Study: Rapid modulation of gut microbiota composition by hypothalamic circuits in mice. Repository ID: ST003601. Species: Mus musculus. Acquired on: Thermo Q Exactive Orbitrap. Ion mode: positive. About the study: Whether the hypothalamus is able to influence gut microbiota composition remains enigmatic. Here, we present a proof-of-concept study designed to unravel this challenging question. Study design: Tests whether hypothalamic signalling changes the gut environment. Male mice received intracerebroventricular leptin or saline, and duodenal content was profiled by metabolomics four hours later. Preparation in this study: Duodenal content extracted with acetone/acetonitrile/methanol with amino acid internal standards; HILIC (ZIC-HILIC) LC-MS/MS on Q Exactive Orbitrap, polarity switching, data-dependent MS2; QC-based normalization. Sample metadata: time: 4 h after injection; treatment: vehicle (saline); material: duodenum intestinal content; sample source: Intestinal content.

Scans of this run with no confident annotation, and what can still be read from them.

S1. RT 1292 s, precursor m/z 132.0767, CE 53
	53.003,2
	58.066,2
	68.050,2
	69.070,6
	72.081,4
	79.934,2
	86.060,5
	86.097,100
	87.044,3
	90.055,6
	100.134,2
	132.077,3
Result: The ion is C4H10N3O2+. Much of the strong signal is not assigned to this ion. The spectrum may be mixed.

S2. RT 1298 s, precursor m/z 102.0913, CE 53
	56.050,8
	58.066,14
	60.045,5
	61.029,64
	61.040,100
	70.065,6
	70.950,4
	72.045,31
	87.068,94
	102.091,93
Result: The ion is C5H12NO+. The spectrum may be mixed.

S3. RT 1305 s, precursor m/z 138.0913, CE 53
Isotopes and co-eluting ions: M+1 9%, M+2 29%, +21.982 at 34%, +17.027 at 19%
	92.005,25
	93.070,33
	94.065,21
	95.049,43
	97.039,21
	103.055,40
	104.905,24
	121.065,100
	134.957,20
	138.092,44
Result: Tentatively Tyramine, NCCc1ccc(O)cc1 (C8H11NO, [M+H]+). Estimated probability 0.51.
Peak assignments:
m/z 93.070 C7H9+ (CH3NO lost)
m/z 94.065 C6H8N+ (C2H4O lost)
m/z 95.049 C6H7O+ (C2H5N lost)
m/z 103.055 C8H7+ (H2O + NH3 lost)
m/z 121.065 C8H9O+ (NH3 lost)
m/z 138.092 C8H12NO+ precursor
Chance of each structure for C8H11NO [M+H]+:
Tyramine, NCCc1ccc(O)cc1 51%
Phenoxyethylamine, NCCOc1ccccc1 8%
none of these 41%

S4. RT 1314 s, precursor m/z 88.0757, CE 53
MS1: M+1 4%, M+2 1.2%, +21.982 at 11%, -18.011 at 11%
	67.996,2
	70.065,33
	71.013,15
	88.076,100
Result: Ion C4H10NO+, likely [M+H]+ of C4H9NO; structure open. Estimated probability 0.77.
Peak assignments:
m/z 70.065 C4H8N+ (H2O lost)
m/z 88.076 C4H10NO+ precursor
Chance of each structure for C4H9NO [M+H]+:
2-(1-Aziridinyl)ethanol, OCCN1CC1 26%
(1-methylaziridin-2-yl)methanol, CN1CC1CO 4%
2-aminobut-3-en-2-ol, C=CC(C)(N)O 4%
none of these 66%

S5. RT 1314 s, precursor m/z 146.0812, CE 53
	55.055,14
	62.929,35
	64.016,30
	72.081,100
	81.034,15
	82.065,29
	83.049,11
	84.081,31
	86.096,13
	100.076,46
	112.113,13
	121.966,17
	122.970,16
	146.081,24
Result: Ion C6H12NO3+, likely [M+H]+ of C6H11NO3; structure open. Likely class: Carboxylic acids and derivatives. Estimated probability 0.88. The spectrum may be mixed.
Peak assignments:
m/z 55.055 C4H7+ (C2H5NO3 lost)
m/z 72.081 C4H10N+ (C2H2O3 lost)
m/z 81.034 C5H5O+ (CH7NO2 lost)
m/z 82.065 C5H8N+ (CH2O2 + H2O lost)
m/z 83.049 C5H7O+ (CH5NO2 lost)
m/z 84.081 C5H10N+ (CH2O3 lost)
m/z 100.076 C5H10NO+ (CH2O2 lost)
m/z 146.081 C6H12NO3+ precursor
Chance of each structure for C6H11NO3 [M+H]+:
O=C(O)C1CCC(O)CN1 7%
3-amino-4-methyl-2-oxopentanoic acid, CC(C)C(N)C(=O)C(=O)O 5%
2-formamido-3-methylbutanoic acid, CC(C)C(NC=O)C(=O)O 5%
none of these 83%

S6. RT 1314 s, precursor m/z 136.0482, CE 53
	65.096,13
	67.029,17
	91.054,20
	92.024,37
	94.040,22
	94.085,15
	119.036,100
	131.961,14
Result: The ion is C4H7N3NaO+. Another ion of the same compound would help confirm this. The spectrum may be mixed.

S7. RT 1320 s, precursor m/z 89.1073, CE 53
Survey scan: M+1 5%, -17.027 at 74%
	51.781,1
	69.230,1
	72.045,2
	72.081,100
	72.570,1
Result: Likely Putrescine, NCCCCN (C4H12N2, [M+H]+). Likely class: Organonitrogen compounds. Estimated probability 0.90.
Peak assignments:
m/z 72.081 C4H10N+ (NH3 lost)
Chance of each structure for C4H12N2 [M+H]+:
Putrescine, NCCCCN 90%
none of these 10%

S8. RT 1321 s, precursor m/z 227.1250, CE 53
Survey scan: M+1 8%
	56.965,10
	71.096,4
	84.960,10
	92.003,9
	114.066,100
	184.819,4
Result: The ion is C8H15N6O2+. A better scan would help confirm this. Estimated probability 0.96.
Peak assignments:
m/z 114.066 C4H8N3O+

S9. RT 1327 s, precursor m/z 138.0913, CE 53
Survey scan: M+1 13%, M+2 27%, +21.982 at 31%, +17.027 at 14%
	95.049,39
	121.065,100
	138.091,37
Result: The ion is C8H12NO+. A better scan would help confirm this. Estimated probability 0.98.
Peak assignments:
m/z 95.049 C6H7O+ (C2H5N lost)
m/z 121.065 C8H9O+ (NH3 lost)
m/z 138.091 C8H12NO+ precursor

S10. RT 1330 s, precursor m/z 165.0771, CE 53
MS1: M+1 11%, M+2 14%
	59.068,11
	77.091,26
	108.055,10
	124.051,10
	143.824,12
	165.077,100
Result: The ion is C7H9N4O+.

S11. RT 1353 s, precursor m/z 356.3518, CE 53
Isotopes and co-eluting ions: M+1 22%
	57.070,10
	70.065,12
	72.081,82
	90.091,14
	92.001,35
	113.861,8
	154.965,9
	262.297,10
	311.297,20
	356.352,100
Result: Ion C22H46NO2+, likely [M+H]+ of C22H45NO2; structure open. A better scan would help confirm this. Estimated probability 0.74.
Peak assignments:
m/z 57.070 C4H9+
m/z 70.065 C4H8N+
m/z 72.081 C4H10N+
m/z 90.091 C4H12NO+
m/z 356.352 C22H46NO2+ precursor
Chance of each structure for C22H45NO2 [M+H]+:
2-(dimethylamino)ethyl octadecanoate, CCCCCCCCCCCCCCCCCC(=O)OCCN(C)C 42%
none of these 58%

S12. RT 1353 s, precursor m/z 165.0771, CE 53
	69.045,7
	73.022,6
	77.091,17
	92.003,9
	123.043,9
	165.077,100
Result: Tentative composition C7H9N4O+. A better scan would help confirm this.

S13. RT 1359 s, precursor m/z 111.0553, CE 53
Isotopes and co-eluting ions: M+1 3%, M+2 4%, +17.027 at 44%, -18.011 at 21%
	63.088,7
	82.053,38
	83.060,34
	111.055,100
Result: Ion C5H7N2O+, likely [M+H]+ of C5H6N2O; structure open. Estimated probability 0.77.
Peak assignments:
m/z 83.060 C4H7N2+ (CO lost)
m/z 111.055 C5H7N2O+ precursor
Chance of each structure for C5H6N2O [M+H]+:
Imidazole-4-acetaldehyde, O=CCc1c[nH]cn1 41%
none of these 59%

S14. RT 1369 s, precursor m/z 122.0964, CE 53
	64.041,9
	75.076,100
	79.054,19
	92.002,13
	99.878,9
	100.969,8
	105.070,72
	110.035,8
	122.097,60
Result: The ion is C8H12N+. The spectrum may be mixed.

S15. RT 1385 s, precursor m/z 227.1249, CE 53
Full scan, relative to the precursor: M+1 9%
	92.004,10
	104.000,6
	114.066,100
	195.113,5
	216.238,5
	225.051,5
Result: The ion is C8H15N6O2+. A better scan would help confirm this. Estimated probability 0.96.
Peak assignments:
m/z 114.066 C4H8N3O+

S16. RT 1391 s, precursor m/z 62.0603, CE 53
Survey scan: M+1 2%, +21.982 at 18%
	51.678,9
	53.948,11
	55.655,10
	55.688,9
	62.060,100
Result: The ion is C2H8NO+. May be an in-source fragment.

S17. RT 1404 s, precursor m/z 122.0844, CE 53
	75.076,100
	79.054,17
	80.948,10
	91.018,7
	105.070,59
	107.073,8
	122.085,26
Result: Small ions: 79.054 C6H7+. The spectrum may be mixed.

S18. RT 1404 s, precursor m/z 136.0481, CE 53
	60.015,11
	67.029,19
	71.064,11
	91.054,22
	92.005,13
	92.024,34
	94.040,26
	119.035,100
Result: The ion is C4H7N3NaO+. Another ion of the same compound would help confirm this. The spectrum may be mixed.

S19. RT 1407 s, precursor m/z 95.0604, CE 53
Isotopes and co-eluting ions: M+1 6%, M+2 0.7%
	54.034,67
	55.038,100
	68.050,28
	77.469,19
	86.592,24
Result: The ion is C5H7N2+. Much of the strong signal is not assigned to this ion.

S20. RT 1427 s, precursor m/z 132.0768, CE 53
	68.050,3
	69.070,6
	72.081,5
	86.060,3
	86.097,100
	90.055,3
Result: The ion is C4H10N3O2+. Much of the strong signal is not assigned to this ion. The spectrum may be mixed.

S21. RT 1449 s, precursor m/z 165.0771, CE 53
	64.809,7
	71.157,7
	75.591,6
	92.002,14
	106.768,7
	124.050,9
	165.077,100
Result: The ion is C7H9N4O+. A better scan would help confirm this.

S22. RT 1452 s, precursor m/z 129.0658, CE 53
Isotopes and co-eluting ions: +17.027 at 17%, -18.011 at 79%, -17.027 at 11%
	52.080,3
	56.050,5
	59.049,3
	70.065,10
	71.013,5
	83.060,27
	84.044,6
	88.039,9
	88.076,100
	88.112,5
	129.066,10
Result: Ion C5H9N2O2+, likely [M+H]+ of C5H8N2O2; structure open. Much of the strong signal is not assigned to this ion.

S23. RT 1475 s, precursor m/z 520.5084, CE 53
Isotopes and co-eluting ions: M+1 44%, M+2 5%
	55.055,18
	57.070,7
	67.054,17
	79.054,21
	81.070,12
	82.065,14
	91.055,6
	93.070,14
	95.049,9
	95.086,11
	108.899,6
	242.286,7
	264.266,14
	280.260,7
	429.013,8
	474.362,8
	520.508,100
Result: A weak lead: Cer 34:1;O2, C34H67NO3, [M+H-H2O]+. Estimated probability 0.65.
Peak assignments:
m/z 55.055 C4H7+
m/z 57.070 C4H9+
m/z 67.054 C5H7+
m/z 79.054 C6H7+
m/z 81.070 C6H9+
m/z 82.065 C5H8N+
m/z 91.055 C7H7+
m/z 93.070 C7H9+
m/z 95.049 C6H7O+
m/z 95.086 C7H11+
m/z 520.508 C34H66NO2+ precursor

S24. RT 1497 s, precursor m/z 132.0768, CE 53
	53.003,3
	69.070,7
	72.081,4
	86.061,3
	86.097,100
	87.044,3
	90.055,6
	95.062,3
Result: The ion is C4H10N3O2+. Much of the strong signal is not assigned to this ion. The spectrum may be mixed.

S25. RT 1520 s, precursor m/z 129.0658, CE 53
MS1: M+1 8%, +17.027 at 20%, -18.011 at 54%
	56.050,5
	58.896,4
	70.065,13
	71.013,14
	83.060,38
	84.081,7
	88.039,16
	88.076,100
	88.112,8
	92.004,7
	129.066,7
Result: Ion C5H9N2O2+, likely [M+H]+ of C5H8N2O2; structure open. Much of the strong signal is not assigned to this ion.
